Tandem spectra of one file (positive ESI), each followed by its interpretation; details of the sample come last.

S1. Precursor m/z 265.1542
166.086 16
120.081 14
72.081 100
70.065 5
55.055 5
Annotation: Likely Valylphenylalanine, CC(C)C(N)C(=O)NC(Cc1ccccc1)C(=O)O or a close isomer (C14H20N2O3, [M+H]+). Class: Carboxylic acids and derivatives. Retention 4.0 min.
Peak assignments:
m/z 166.086 C9H12NO2+
m/z 120.081 C8H10N+
m/z 72.081 C4H10N+
m/z 70.065 C4H8N+
m/z 55.055 C4H7+
Structure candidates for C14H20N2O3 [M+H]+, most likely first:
Valylphenylalanine, CC(C)C(N)C(=O)NC(Cc1ccccc1)C(=O)O: 38%
something else: 62%

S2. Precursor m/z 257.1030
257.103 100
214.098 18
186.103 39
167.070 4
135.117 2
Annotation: [M+H]+ of C13H12N4O2, probably Lumiflavin, Cc1cc2nc3c(O)nc(=O)nc-3n(C)c2cc1C. Class: Pteridines and derivatives. Retention 4.2 min.
Peak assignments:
m/z 257.103 C13H13N4O2+ (precursor)
m/z 214.098 C12H12N3O+
m/z 186.103 C11H12N3+
Structure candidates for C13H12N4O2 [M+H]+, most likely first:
Lumiflavin, Cc1cc2nc3c(O)nc(=O)nc-3n(C)c2cc1C: 81%
something else: 19%

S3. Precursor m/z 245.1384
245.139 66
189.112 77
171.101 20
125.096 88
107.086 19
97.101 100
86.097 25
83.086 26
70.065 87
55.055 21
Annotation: Precursor loses C6H10O5 to 83.086. Small ions: 125.096 C8H13O+, 107.086 C8H11+, 97.101 C7H13+, 86.097 C5H12N+, 83.086 C6H11+, 70.065 C4H8N+, 55.055 C4H7+. Possible markers: 86.097 (leucine or isoleucine immonium), 70.065 (proline immonium). Retention 4.4 min.

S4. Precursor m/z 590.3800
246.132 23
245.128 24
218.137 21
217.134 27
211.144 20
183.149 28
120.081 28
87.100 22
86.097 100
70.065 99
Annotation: Tentative composition C32H52N3O7+. Retention 4.8 min.
Peak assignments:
m/z 245.128 C14H17N2O2+
m/z 217.134 C13H17N2O+
m/z 211.144 C11H19N2O2+
m/z 183.149 C10H19N2O+
m/z 120.081 C8H10N+
m/z 86.097 C5H12N+
m/z 70.065 C4H8N+

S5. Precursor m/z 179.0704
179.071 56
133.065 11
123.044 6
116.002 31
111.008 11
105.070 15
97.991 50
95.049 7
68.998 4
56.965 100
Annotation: Tentative composition C10H11O3+. This spectrum alone may not be enough to confirm it. Much of the strong signal is not assigned to this ion. Retention 5.1 min.

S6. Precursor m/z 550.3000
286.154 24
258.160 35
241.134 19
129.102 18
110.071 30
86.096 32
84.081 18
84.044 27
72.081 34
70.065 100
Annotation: Likely formula C30H39N5O5 ([M+H]+, ion C30H40N5O5+). This scan alone may not settle the call. Retention 5.4 min.
Peak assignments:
m/z 286.154 C16H20N3O2+
m/z 258.160 C15H20N3O+
m/z 241.134 C15H17N2O+
m/z 129.102 C6H13N2O+
m/z 110.071 C5H8N3+
m/z 86.096 C5H12N+
m/z 84.081 C5H10N+
m/z 84.044 C4H6NO+
m/z 72.081 C4H10N+
m/z 70.065 C4H8N+
Structure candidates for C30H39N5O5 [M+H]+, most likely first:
Psegynamide A, CC(C)C(NC(=O)C(N)Cc1c[nH]c2ccccc12)C(=O)NC(C(=O)NC(Cc1ccccc1)C(=O)O)C(C)C: 39%
something else: 61%

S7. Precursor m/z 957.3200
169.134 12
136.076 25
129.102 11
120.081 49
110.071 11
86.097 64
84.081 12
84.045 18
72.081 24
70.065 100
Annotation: Small ions: 169.134 C9H17N2O+, 136.076 C8H10NO+, 129.102 C6H13N2O+, 120.081 C8H10N+, 110.071 C5H8N3+, 86.097 C5H12N+, 84.081 C5H10N+, 84.045 C4H6NO+, 72.081 C4H10N+, 70.065 C4H8N+. Possible markers: 136.076 (tyrosine immonium), 120.081 (phenylalanine immonium), 86.097 (leucine or isoleucine immonium). Retention 5.4 min.

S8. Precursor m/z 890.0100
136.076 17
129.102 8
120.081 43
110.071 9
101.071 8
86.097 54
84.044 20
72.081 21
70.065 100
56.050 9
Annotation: Small ions: 136.076 C8H10NO+, 129.102 C6H13N2O+, 120.081 C8H10N+, 110.071 C5H8N3+, 101.071 C4H9N2O+, 86.097 C5H12N+, 84.044 C4H6NO+, 72.081 C4H10N+, 70.065 C4H8N+, 56.050 C3H6N+. Possible markers: 136.076 (tyrosine immonium), 120.081 (phenylalanine immonium), 86.097 (leucine or isoleucine immonium). Retention 5.5 min.

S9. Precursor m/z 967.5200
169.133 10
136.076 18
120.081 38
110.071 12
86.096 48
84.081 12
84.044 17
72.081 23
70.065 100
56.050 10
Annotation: Small ions: 136.076 C8H10NO+, 120.081 C8H10N+, 110.071 C5H8N3+, 86.096 C5H12N+, 84.081 C5H10N+, 84.044 C4H6NO+, 72.081 C4H10N+, 70.065 C4H8N+, 56.050 C3H6N+. Possible markers: 136.076 (tyrosine immonium), 120.081 (phenylalanine immonium), 86.096 (leucine or isoleucine immonium). Retention 5.5 min.

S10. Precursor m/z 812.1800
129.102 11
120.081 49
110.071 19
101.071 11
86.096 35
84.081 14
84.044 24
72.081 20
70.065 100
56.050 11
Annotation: Small ions: 129.102 C6H13N2O+, 120.081 C8H10N+, 110.071 C5H8N3+, 101.071 C4H9N2O+, 86.096 C5H12N+, 84.081 C5H10N+, 84.044 C4H6NO+, 72.081 C4H10N+, 70.065 C4H8N+, 56.050 C3H6N+. Possible markers: 120.081 (phenylalanine immonium), 110.071 (histidine immonium), 86.096 (leucine or isoleucine immonium). Retention 5.6 min.

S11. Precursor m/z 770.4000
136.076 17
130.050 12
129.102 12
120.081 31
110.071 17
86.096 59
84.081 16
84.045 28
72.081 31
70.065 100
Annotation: Small ions: 136.076 C8H10NO+, 130.050 C5H8NO3+, 129.102 C6H13N2O+, 120.081 C8H10N+, 110.071 C5H8N3+, 86.096 C5H12N+, 84.081 C5H10N+, 84.045 C4H6NO+, 72.081 C4H10N+, 70.065 C4H8N+. Possible markers: 136.076 (tyrosine immonium), 120.081 (phenylalanine immonium), 110.071 (histidine immonium). Retention 5.6 min.

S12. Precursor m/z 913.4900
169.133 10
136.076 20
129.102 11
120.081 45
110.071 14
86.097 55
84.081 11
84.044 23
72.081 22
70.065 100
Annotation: Small ions: 169.133 C9H17N2O+, 136.076 C8H10NO+, 129.102 C6H13N2O+, 120.081 C8H10N+, 110.071 C5H8N3+, 86.097 C5H12N+, 84.081 C5H10N+, 84.044 C4H6NO+, 72.081 C4H10N+, 70.065 C4H8N+. Possible markers: 136.076 (tyrosine immonium), 120.081 (phenylalanine immonium), 86.097 (leucine or isoleucine immonium). Retention 5.7 min.

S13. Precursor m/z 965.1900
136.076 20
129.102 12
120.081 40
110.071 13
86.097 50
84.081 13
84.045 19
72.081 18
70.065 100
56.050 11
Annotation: Small ions: 136.076 C8H10NO+, 129.102 C6H13N2O+, 120.081 C8H10N+, 110.071 C5H8N3+, 86.097 C5H12N+, 84.081 C5H10N+, 84.045 C4H6NO+, 72.081 C4H10N+, 70.065 C4H8N+, 56.050 C3H6N+. Possible markers: 136.076 (tyrosine immonium), 120.081 (phenylalanine immonium), 86.097 (leucine or isoleucine immonium). Retention 5.7 min.

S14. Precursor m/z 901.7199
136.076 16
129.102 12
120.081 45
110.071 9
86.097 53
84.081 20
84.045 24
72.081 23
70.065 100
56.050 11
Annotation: Small ions: 136.076 C8H10NO+, 129.102 C6H13N2O+, 120.081 C8H10N+, 110.071 C5H8N3+, 86.097 C5H12N+, 84.081 C5H10N+, 84.045 C4H6NO+, 72.081 C4H10N+, 70.065 C4H8N+, 56.050 C3H6N+. Possible markers: 136.076 (tyrosine immonium), 120.081 (phenylalanine immonium), 86.097 (leucine or isoleucine immonium). Retention 5.7 min.

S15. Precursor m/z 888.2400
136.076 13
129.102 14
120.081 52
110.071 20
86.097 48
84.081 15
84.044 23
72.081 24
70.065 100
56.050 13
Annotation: Small ions: 136.076 C8H10NO+, 129.102 C6H13N2O+, 120.081 C8H10N+, 110.071 C5H8N3+, 86.097 C5H12N+, 84.081 C5H10N+, 84.044 C4H6NO+, 72.081 C4H10N+, 70.065 C4H8N+, 56.050 C3H6N+. Possible markers: 120.081 (phenylalanine immonium), 110.071 (histidine immonium), 86.097 (leucine or isoleucine immonium). Retention 5.8 min.

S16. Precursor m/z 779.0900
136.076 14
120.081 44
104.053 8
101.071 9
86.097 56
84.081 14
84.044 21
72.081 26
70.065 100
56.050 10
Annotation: Small ions: 136.076 C8H10NO+, 120.081 C8H10N+, 101.071 C4H9N2O+, 86.097 C5H12N+, 84.081 C5H10N+, 84.044 C4H6NO+, 72.081 C4H10N+, 70.065 C4H8N+, 56.050 C3H6N+. Possible markers: 120.081 (phenylalanine immonium), 86.097 (leucine or isoleucine immonium), 84.044 (glutamate or glutamine fragment). Retention 5.8 min.

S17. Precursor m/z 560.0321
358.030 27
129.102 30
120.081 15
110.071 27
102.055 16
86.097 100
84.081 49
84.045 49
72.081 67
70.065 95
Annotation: Small ions: 129.102 C6H13N2O+, 120.081 C8H10N+, 110.071 C5H8N3+, 102.055 C4H8NO2+, 86.097 C5H12N+, 84.081 C5H10N+, 84.045 C4H6NO+, 72.081 C4H10N+, 70.065 C4H8N+. Possible markers: 120.081 (phenylalanine immonium), 110.071 (histidine immonium), 86.097 (leucine or isoleucine immonium). Retention 5.8 min.

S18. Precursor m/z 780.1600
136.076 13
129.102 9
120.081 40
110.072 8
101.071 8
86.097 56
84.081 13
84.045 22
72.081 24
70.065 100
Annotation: Small ions: 136.076 C8H10NO+, 129.102 C6H13N2O+, 120.081 C8H10N+, 110.072 C5H8N3+, 101.071 C4H9N2O+, 86.097 C5H12N+, 84.081 C5H10N+, 84.045 C4H6NO+, 72.081 C4H10N+, 70.065 C4H8N+. Possible markers: 120.081 (phenylalanine immonium), 86.097 (leucine or isoleucine immonium), 84.045 (glutamate or glutamine fragment). Retention 5.8 min.

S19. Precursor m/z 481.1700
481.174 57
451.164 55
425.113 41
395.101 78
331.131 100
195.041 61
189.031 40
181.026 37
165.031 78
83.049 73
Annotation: Small ions: 83.049 C5H7O+. Retention 5.9 min.

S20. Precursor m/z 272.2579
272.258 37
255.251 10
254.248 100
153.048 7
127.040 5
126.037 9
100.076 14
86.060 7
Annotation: Likely formula C16H33NO2 ([M+H]+, ion C16H34NO2+). Retention 5.9 min.
Peak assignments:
m/z 272.258 C16H34NO2+ (precursor)
m/z 254.248 C16H32NO+
m/z 100.076 C5H10NO+
m/z 86.060 C4H8NO+
Structure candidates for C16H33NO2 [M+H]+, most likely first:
CCCCCCCCCCCCN1CCOC(O)C1 (in silico): 11%
something else: 89%

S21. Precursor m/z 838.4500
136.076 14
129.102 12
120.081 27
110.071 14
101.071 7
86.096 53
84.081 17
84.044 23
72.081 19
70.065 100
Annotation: Small ions: 136.076 C8H10NO+, 129.102 C6H13N2O+, 120.081 C8H10N+, 110.071 C5H8N3+, 101.071 C4H9N2O+, 86.096 C5H12N+, 84.081 C5H10N+, 84.044 C4H6NO+, 72.081 C4H10N+, 70.065 C4H8N+. Possible markers: 120.081 (phenylalanine immonium), 86.096 (leucine or isoleucine immonium), 84.081 (lysine or pipecolate immonium). Retention 5.9 min.

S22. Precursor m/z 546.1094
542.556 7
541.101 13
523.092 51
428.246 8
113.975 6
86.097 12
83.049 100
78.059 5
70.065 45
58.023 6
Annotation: Small ions: 86.097 C5H12N+, 83.049 C5H7O+, 70.065 C4H8N+. Possible markers: 70.065 (proline immonium). Retention 6.0 min.

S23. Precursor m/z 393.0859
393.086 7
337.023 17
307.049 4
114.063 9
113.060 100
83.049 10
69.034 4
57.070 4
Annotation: Precursor loses C4H8 to 337.023. Small ions: 113.060 C6H9O2+, 83.049 C5H7O+. Retention 6.0 min.

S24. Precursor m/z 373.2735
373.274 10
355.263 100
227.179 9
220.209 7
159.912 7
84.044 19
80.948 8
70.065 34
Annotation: Precursor loses H2O to 355.263. Small ions: 84.044 C4H6NO+, 70.065 C4H8N+. Possible markers: 84.044 (glutamate or glutamine fragment), 70.065 (proline immonium). Retention 6.1 min.

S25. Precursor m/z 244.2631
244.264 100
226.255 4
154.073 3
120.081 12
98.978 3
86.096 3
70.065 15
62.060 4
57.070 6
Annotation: Likely formula C15H33NO ([M+H]+, ion C15H34NO+). Retention 6.1 min.
Peak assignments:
m/z 244.264 C15H34NO+ (precursor)
m/z 86.096 C5H12N+
m/z 70.065 C4H8N+
m/z 62.060 C2H8NO+
m/z 57.070 C4H9+

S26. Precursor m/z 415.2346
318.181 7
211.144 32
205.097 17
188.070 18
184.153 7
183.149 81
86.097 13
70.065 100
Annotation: Tentatively CCC(C)C(NC(=O)C1CCCN1)C(=O)NC(Cc1c[nH]c2ccccc12)C(=O)O or a related isomer (C22H30N4O4, [M+H]+). Retention 6.1 min.
Peak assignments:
m/z 318.181 C17H24N3O3+
m/z 211.144 C11H19N2O2+
m/z 205.097 C11H13N2O2+
m/z 188.070 C11H10NO2+
m/z 183.149 C10H19N2O+
m/z 86.097 C5H12N+
m/z 70.065 C4H8N+
Structure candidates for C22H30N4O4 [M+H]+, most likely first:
CC(C)CC(NC(=O)C1CCCN1)C(=O)NC(Cc1c[nH]c2ccccc12)C(=O)O: 23%
CCC(C)C(NC(=O)C1CCCN1)C(=O)NC(Cc1c[nH]c2ccccc12)C(=O)O: 10%
something else: 67%

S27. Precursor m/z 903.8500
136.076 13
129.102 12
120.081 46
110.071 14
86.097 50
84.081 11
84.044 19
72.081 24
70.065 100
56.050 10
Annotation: Small ions: 136.076 C8H10NO+, 120.081 C8H10N+, 110.071 C5H8N3+, 86.097 C5H12N+, 84.081 C5H10N+, 84.044 C4H6NO+, 72.081 C4H10N+, 70.065 C4H8N+, 56.050 C3H6N+. Possible markers: 120.081 (phenylalanine immonium), 86.097 (leucine or isoleucine immonium), 84.044 (glutamate or glutamine fragment). Retention 6.1 min.

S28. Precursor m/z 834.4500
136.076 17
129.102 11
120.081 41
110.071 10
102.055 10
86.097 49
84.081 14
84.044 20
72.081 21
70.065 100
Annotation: Small ions: 136.076 C8H10NO+, 129.102 C6H13N2O+, 120.081 C8H10N+, 110.071 C5H8N3+, 102.055 C4H8NO2+, 86.097 C5H12N+, 84.081 C5H10N+, 84.044 C4H6NO+, 72.081 C4H10N+, 70.065 C4H8N+. Possible markers: 136.076 (tyrosine immonium), 120.081 (phenylalanine immonium), 86.097 (leucine or isoleucine immonium). Retention 6.1 min.

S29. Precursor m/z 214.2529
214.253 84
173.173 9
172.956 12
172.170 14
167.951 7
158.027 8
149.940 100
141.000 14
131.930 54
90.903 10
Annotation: Tentative composition C14H32N+. Much of the strong signal is not assigned to this ion. Retention 6.1 min.

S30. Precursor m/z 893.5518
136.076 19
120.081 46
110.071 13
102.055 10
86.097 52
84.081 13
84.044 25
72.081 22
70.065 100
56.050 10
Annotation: Small ions: 136.076 C8H10NO+, 120.081 C8H10N+, 110.071 C5H8N3+, 102.055 C4H8NO2+, 86.097 C5H12N+, 84.081 C5H10N+, 84.044 C4H6NO+, 72.081 C4H10N+, 70.065 C4H8N+, 56.050 C3H6N+. Possible markers: 136.076 (tyrosine immonium), 120.081 (phenylalanine immonium), 86.097 (leucine or isoleucine immonium). Retention 6.2 min.

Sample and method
Source given for the study: food fermentation metagenome
Mass spectrometer: Q Exactive
Study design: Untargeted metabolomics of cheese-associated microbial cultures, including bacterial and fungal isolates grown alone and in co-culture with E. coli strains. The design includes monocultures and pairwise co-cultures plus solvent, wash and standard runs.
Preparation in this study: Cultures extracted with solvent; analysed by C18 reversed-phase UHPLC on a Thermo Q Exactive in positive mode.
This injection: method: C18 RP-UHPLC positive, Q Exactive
Study: cheese cultures - Jan 2018
